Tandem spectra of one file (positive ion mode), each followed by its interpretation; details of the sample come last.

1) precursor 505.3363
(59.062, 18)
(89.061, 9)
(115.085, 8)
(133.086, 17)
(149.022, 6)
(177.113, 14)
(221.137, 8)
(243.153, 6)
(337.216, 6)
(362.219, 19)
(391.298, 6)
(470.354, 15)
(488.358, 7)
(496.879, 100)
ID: Small ions: 133.086 C6H13O3+, 89.061 C4H9O2+. Possible markers: 133.086 (polyethylene glycol unit). No confident formula. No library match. Eluted at 3.7 min.

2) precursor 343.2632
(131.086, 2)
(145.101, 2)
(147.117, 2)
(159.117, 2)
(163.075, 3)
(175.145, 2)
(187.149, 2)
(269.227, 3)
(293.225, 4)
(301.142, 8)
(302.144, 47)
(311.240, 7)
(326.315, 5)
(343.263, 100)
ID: Best ion formula, uncertain: C23H35O2+. This ion alone may not settle the call. Eluted at 3.8 min.

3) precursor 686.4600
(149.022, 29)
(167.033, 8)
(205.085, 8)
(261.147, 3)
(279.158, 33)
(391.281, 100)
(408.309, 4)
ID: Best ion formula, uncertain: C40H64NO8+. This ion alone may not settle the call. Eluted at 3.8 min.

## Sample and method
Sample origin: Mus musculus
Method: positive mode
Genotype: mdx/mTR mutant
Health: muscular dystrophy model
Material: tibialis anterior skeletal muscle
Title: Metabolomics Workbench ST000753 - GNPS - Comparison of the metabolome and lipidome of wild type and mdx/mTR mice
